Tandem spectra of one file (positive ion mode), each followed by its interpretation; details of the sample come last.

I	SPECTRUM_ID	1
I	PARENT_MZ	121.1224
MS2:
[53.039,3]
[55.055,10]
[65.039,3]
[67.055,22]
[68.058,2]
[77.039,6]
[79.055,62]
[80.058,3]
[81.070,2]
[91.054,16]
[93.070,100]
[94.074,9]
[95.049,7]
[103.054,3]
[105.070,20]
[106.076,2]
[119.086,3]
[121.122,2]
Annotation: No confident match or formula. tR 387 s. CE 40.

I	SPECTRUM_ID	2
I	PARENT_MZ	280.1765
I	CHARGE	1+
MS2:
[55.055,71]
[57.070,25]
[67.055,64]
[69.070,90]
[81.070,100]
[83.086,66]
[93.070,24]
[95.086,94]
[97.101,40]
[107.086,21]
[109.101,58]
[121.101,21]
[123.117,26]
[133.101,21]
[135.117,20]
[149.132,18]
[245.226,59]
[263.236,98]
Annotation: Fragments with one fitting formula: 149.132 C11H17+, 135.117 C10H15+, 133.101 C10H13+, 123.117 C9H15+, 121.101 C9H13+, 109.101 C8H13+, 97.101 C7H13+, 83.086 C6H11+, 69.070 C5H9+, 67.055 C5H7+, 57.070 C4H9+, 55.055 C4H7+. The spectrum may be mixed. tR 387 s. CE 40.

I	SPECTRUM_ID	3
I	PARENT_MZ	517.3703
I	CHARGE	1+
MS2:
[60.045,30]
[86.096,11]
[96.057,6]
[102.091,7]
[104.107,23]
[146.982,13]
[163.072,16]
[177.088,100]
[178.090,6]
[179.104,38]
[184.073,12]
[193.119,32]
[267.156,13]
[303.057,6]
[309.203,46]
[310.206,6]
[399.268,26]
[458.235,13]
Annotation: Fragments with one fitting formula: 104.107 C5H14NO+, 102.091 C5H12NO+, 86.096 C5H12N+, 60.045 C2H6NO+. Possible markers: 104.107 (choline). tR 379 s. CE 40.

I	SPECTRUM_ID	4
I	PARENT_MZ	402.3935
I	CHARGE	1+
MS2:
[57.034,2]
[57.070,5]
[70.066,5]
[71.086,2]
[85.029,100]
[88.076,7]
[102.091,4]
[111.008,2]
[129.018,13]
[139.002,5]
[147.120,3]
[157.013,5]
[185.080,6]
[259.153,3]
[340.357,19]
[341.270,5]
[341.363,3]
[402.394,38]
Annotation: Best ion formula, uncertain: C24H52NO3+. The call may need more than this one scan. (p = 0.77). tR 377 s. CE 40.
Annotated peaks: 57.070: C4H9+; 70.066: C4H8N+; 85.029: C4H5O2+; 88.076: C4H10NO+; 340.357: C22H46NO+ loss of C2H6O2; 402.394: C24H52NO3+ (precursor)

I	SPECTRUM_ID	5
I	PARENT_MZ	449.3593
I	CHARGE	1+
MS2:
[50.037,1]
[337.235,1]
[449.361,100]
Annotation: C26H50NaO4+; most likely C26H50O4 as [M+Na]+. No structure assigned. Likely class: Fatty Acyls. (p = 0.78). tR 380 s. CE 40.
Structure candidates for C26H50O4 [M+Na]+, most likely first: bis (2ethylhexyl) sebacate, CCCCC(CC)COC(=O)CCCCCCCCC(=O)OCC(CC)CCCC 0.16; Dioctyl sebacate, CCCCCCCCOC(=O)CCCCCCCCC(=O)OCCCCCCCC 0.12; bis(6-methylheptyl) decanedioate, CC(C)CCCCCOC(=O)CCCCCCCCC(=O)OCCCCCC(C)C 0.07; none of these 0.65
Annotated peaks: 337.235: C18H34NaO4+; 449.361: C26H50NaO4+ (precursor)

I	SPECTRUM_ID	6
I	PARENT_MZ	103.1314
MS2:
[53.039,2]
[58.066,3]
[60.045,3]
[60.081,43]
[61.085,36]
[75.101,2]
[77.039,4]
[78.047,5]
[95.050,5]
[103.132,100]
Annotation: Losses from the precursor: C3H6 to 61.085. tR 388 s. CE 40.

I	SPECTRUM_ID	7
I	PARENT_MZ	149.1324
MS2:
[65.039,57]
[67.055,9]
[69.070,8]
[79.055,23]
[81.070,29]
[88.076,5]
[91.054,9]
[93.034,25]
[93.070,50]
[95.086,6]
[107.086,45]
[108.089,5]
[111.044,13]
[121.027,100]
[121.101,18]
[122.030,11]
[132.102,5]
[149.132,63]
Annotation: Composition C11H17+; not identified further. Possibly formed in the source. (p = 1.00) The spectrum may be mixed. tR 387 s. CE 40.
Annotated peaks: 65.039: C5H5+ loss of C6H12; 67.055: C5H7+ loss of C6H10; 69.070: C5H9+ loss of C6H8; 79.055: C6H7+ loss of C5H10; 81.070: C6H9+ loss of C5H8; 91.054: C7H7+ loss of C4H10; 93.070: C7H9+ loss of C4H8; 95.086: C7H11+ loss of C4H6; 107.086: C8H11+ loss of C3H6; 121.101: C9H13+ loss of C2H4; 149.132: C11H17+ (precursor)

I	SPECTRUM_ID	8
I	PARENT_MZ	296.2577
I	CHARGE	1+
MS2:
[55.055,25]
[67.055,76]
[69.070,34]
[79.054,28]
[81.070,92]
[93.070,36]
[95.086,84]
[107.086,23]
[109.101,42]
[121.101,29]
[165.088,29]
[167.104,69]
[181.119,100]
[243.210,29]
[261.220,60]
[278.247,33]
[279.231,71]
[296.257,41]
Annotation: Composition C18H34NO2+; not identified further. (p = 0.98). tR 376 s. CE 40.
Annotated peaks: 55.055: C4H7+; 67.055: C5H7+; 69.070: C5H9+; 79.054: C6H7+; 81.070: C6H9+; 93.070: C7H9+; 95.086: C7H11+; 107.086: C8H11+; 109.101: C8H13+; 121.101: C9H13+; 243.210: C18H27+ loss of 2 H2O + NH3; 296.257: C18H34NO2+ (precursor)

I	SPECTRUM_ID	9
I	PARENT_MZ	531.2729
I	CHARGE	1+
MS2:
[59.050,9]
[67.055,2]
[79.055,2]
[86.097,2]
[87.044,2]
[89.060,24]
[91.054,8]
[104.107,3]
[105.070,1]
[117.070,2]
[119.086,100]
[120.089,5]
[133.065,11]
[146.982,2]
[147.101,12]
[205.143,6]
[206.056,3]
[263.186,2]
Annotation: Fragments with one fitting formula: 119.086 C9H11+, 91.054 C7H7+, 89.060 C4H9O2+, 59.050 C3H7O+. Possible markers: 89.060 (polyethylene glycol unit). tR 382 s. CE 40.

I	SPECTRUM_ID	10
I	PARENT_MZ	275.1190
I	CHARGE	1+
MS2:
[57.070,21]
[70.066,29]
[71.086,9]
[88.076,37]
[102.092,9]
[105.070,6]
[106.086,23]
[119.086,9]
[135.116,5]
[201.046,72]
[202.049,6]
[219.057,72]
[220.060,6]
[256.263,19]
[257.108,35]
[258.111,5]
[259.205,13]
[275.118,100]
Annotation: Losses from the precursor: H2O to 257.108, C4H8 to 219.057. Fragments with one fitting formula: 135.116 C10H15+, 119.086 C9H11+, 106.086 C4H12NO2+, 105.070 C8H9+, 102.092 C5H12NO+, 88.076 C4H10NO+, 71.086 C5H11+, 70.066 C4H8N+, 57.070 C4H9+. Possible markers: 70.066 (proline immonium). tR 381 s. CE 40.

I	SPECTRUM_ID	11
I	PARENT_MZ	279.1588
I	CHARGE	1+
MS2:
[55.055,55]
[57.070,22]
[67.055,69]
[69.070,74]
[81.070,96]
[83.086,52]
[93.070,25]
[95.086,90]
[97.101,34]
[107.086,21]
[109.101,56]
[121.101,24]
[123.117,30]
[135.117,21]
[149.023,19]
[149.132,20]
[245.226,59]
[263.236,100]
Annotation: C16H23O4+; most likely C16H22O4 as [M+H]+. No structure assigned. Likely class: Benzene and substituted derivatives. (p = 0.98) The spectrum may be mixed. tR 385 s. CE 40.
Structure candidates for C16H22O4 [M+H]+, most likely first: Dibutyl phthalate, CCCCOC(=O)c1ccccc1C(=O)OCCCC 0.30; Diisobutyl phthalate, CC(C)COC(=O)c1ccccc1C(=O)OCC(C)C 0.11; none of these 0.59
Annotated peaks: 55.055: C4H7+; 57.070: C4H9+; 67.055: C5H7+; 69.070: C5H9+; 81.070: C6H9+; 83.086: C6H11+; 93.070: C7H9+; 95.086: C7H11+; 97.101: C7H13+; 107.086: C8H11+; 109.101: C8H13+; 121.101: C9H13+; 123.117: C9H15+; 135.117: C10H15+; 149.023: C8H5O3+; 149.132: C11H17+

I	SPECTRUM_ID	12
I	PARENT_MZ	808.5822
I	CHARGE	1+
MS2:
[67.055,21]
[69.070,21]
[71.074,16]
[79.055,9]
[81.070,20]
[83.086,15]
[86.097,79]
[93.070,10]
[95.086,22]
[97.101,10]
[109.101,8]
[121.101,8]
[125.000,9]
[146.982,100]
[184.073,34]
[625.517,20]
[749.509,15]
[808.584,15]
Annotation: C44H84NNaO8P+; most likely C44H84NO8P as [M+Na]+. No structure assigned. (p = 0.80). tR 381 s. CE 40.
Annotated peaks: 67.055: C5H7+; 69.070: C5H9+; 79.055: C6H7+; 81.070: C6H9+; 83.086: C6H11+; 86.097: C5H12N+; 93.070: C7H9+; 95.086: C7H11+; 97.101: C7H13+; 109.101: C8H13+; 121.101: C9H13+; 146.982: C2H5NaO4P+; 749.509: C41H75NaO8P+ loss of C3H9N; 808.584: C44H84NNaO8P+ (precursor)

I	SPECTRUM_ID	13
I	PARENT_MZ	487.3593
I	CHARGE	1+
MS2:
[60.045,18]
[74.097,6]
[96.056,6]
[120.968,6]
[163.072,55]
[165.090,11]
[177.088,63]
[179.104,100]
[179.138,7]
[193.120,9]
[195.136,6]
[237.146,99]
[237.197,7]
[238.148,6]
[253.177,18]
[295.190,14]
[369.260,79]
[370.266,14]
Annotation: Fragments with one fitting formula: 96.056 C4H6N3+, 74.097 C4H12N+, 60.045 C2H6NO+. tR 380 s. CE 40.

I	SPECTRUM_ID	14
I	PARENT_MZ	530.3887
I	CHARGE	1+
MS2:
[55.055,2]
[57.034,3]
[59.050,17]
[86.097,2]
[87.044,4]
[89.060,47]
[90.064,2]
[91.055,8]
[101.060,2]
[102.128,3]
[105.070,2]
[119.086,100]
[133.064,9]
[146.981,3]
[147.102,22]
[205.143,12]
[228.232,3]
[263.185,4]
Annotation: Best ion formula, uncertain: C25H56NO10+. (p = 0.69). tR 382 s. CE 40.
Structure candidates for C25H52O10 [M+NH4]+, most likely first: CC(CO)OCC(C)OCC(C)OCC(C)OCC(C)OCC(C)OCC(C)OCCOCCO (in silico) 0.09; COCC(O)COC(C)COC(C)COC(C)COC(C)COC(C)COC(C)COC(C)CO 0.07; none of these 0.84
Annotated peaks: 59.050: C3H7O+; 87.044: C4H7O2+; 89.060: C4H9O2+; 91.055: C7H7+; 119.086: C9H11+; 133.064: C9H9O+; 147.102: C7H15O3+; 205.143: C10H21O4+; 263.185: C13H27O5+

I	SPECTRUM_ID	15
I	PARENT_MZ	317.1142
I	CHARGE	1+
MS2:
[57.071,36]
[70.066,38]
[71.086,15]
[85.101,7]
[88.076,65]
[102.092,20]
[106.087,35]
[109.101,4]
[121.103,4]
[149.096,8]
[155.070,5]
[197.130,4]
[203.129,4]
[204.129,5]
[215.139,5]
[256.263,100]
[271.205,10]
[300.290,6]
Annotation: Fragments with one fitting formula: 149.096 C10H13O+, 106.087 C4H12NO2+, 102.092 C5H12NO+, 88.076 C4H10NO+, 71.086 C5H11+, 70.066 C4H8N+. Possible markers: 70.066 (proline immonium). The spectrum may be mixed. tR 377 s. CE 40.

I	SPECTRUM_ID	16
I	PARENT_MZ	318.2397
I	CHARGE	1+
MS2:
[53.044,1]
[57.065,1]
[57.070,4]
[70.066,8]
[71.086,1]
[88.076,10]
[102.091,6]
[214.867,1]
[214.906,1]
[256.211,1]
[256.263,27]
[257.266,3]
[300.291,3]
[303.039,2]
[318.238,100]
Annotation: Fragments with one fitting formula: 102.091 C5H12NO+, 88.076 C4H10NO+, 70.066 C4H8N+, 57.070 C4H9+. Possible markers: 70.066 (proline immonium). tR 378 s. CE 40.

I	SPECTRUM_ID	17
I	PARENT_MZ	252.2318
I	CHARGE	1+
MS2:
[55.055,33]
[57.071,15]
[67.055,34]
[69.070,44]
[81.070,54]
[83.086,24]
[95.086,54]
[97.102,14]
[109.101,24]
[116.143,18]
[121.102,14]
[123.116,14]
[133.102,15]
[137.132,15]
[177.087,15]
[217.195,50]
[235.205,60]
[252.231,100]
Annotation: Losses from the precursor: NH3 to 235.205, H2O + NH3 to 217.195. Ranked ion formulas (unconfirmed): C16H30NO+ (score 0.93, explains 78%). The first would be C16H29NO as [M+H]+. Assuming C16H30NO+: assigned ions: 235.205 C16H27O+, 217.195 C16H25+, 137.132 C10H17+, 133.102 C10H13+, 123.116 C9H15+, 121.102 C9H13+, 116.143 C7H18N+, 109.101 C8H13+, 97.102 C7H13+, 95.086 C7H11+, 83.086 C6H11+, 81.070 C6H9+, 69.070 C5H9+, 67.055 C5H7+, 57.071 C4H9+, 55.055 C4H7+. tR 384 s. CE 40.

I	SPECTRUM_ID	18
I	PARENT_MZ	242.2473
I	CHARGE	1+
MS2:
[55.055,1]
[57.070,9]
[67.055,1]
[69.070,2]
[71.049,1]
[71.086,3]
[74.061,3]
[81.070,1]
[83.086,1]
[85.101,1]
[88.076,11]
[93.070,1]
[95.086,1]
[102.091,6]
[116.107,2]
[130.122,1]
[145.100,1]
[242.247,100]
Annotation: [M+H]+ of C15H31NO; a weak lead is Pentadecanamide, CCCCCCCCCCCCCCC(N)=O or something close to it. (p = 0.53). tR 388 s. CE 40.
Structure candidates for C15H31NO [M+H]+, most likely first: Pentadecanamide, CCCCCCCCCCCCCCC(N)=O 0.29; none of these 0.71
Annotated peaks: 55.055: C4H7+; 57.070: C4H9+; 67.055: C5H7+; 69.070: C5H9+; 71.049: C4H7O+; 71.086: C5H11+; 74.061: C3H8NO+; 81.070: C6H9+; 83.086: C6H11+; 85.101: C6H13+; 88.076: C4H10NO+; 93.070: C7H9+; 95.086: C7H11+; 102.091: C5H12NO+; 116.107: C6H14NO+; 130.122: C7H16NO+; 242.247: C15H32NO+ (precursor)

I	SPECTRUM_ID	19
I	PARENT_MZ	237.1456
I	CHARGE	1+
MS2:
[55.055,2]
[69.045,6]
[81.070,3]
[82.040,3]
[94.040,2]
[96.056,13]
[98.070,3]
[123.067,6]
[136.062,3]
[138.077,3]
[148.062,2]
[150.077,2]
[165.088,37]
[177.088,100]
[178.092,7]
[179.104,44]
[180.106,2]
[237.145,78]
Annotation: Ranked ion formulas (unconfirmed): C10H17N6O+ (score 0.51, explains 83%). Assuming C10H17N6O+: assigned ions: 179.104 C7H11N6+, 177.088 C7H9N6+, 165.088 C6H9N6+, 123.067 C5H7N4+, 96.056 C4H6N3+, 69.045 C3H5N2+. tR 379 s. CE 40.

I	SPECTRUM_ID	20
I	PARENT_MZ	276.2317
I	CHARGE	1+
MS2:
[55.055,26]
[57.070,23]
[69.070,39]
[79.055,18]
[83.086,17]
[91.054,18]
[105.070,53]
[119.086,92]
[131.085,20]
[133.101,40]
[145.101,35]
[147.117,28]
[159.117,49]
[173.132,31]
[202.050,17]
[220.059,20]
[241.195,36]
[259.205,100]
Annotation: Losses from the precursor: H2O + NH3 to 241.195. Fragments with one fitting formula: 159.117 C12H15+, 147.117 C11H15+, 145.101 C11H13+, 133.101 C10H13+, 131.085 C10H11+, 119.086 C9H11+, 105.070 C8H9+, 91.054 C7H7+, 83.086 C6H11+, 79.055 C6H7+, 69.070 C5H9+, 57.070 C4H9+, 55.055 C4H7+. Possible markers: 91.054 (benzyl or tropylium). tR 378 s. CE 40.

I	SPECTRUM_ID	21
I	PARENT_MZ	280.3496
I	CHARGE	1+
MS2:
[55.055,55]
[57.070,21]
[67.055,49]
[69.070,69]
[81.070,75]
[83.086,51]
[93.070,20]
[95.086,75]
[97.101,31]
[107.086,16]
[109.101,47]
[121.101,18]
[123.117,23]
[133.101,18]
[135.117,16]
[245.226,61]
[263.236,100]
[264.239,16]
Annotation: Fragments with one fitting formula: 69.070 C5H9+, 67.055 C5H7+, 57.070 C4H9+, 55.055 C4H7+. The spectrum may be mixed. tR 388 s. CE 40.

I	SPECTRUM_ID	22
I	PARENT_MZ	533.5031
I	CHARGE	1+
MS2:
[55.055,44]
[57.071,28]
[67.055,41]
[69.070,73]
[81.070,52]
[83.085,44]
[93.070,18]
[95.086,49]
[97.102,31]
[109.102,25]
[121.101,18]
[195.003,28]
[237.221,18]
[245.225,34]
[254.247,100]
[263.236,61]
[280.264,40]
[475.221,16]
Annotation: Composition C32H66N2NaO2+; not identified further. Likely class: Fatty Acyls. Another ion of the same compound would help confirm this. (p = 0.92). tR 387 s. CE 40.
Annotated peaks: 55.055: C4H7+; 57.071: C4H9+; 67.055: C5H7+; 69.070: C5H9+; 81.070: C6H9+; 83.085: C6H11+; 93.070: C7H9+; 95.086: C7H11+; 97.102: C7H13+; 109.102: C8H13+; 121.101: C9H13+; 237.221: C16H29O+; 280.264: C18H34NO+

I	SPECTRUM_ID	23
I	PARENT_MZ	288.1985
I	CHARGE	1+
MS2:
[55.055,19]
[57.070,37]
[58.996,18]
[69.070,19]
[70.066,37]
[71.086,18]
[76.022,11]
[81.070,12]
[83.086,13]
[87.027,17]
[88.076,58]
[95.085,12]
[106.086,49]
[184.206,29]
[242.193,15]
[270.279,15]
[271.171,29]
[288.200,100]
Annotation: [M+H]+ of C15H29NO2S; a weak lead is 2-undecyl-1,3-thiazolidine-4-carboxylic Acid, CCCCCCCCCCCC1NC(C(=O)O)CS1 or something close to it. (p = 0.67) The spectrum may be mixed. tR 377 s. CE 40.
Structure candidates for C15H29NO2S [M+H]+, most likely first: 2-undecyl-1,3-thiazolidine-4-carboxylic Acid, CCCCCCCCCCCC1NC(C(=O)O)CS1 0.67; 2-undecan-2-yl-1,3-thiazolidine-4-carboxylic acid, CCCCCCCCCC(C)C1NC(C(=O)O)CS1 0.03; none of these 0.30
Annotated peaks: 55.055: C4H7+; 57.070: C4H9+; 58.996: C2H3S+; 69.070: C5H9+; 70.066: C4H8N+; 71.086: C5H11+; 76.022: C2H6NS+; 81.070: C6H9+; 83.086: C6H11+; 87.027: C4H7S+; 88.076: C4H10NO+; 95.085: C7H11+; 106.086: C4H12NO2+; 184.206: C12H26N+; 288.200: C15H30NO2S+ (precursor)

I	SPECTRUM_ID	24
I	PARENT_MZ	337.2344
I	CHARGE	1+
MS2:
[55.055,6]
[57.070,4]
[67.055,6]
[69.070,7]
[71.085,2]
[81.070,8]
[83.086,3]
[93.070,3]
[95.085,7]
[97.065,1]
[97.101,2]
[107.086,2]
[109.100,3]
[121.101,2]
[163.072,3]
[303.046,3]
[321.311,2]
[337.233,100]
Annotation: Fragments with one fitting formula: 121.101 C9H13+, 107.086 C8H11+, 97.101 C7H13+, 97.065 C6H9O+, 95.085 C7H11+, 93.070 C7H9+, 83.086 C6H11+, 81.070 C6H9+, 71.085 C5H11+, 69.070 C5H9+, 67.055 C5H7+, 57.070 C4H9+, 55.055 C4H7+. Ranked ion formulas (unconfirmed): C18H34NaO4+ (score 0.08, explains 81%). tR 383 s. CE 40.

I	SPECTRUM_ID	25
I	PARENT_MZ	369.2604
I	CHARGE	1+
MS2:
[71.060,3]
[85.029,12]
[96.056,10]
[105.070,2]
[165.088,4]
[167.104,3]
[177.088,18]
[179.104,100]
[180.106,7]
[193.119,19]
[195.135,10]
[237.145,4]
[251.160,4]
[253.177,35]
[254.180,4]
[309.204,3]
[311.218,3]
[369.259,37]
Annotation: Fragments with one fitting formula: 96.056 C4H6N3+, 85.029 C4H5O2+. Ranked ion formulas (unconfirmed): C17H33N6O3+ (score 0.36, explains 81%). tR 379 s. CE 40.

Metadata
Species: Homo sapiens
Instrument: Thermo Q Exactive HF-X Orbitrap
Sample: material: gastric cancer cells; genotype: ESRP1 knockdown (shRNA); method: positive ion mode; strain: SNU-668 Erastin-resistant; treatment: Knockout; sample source: siESRP1_3
Dataset: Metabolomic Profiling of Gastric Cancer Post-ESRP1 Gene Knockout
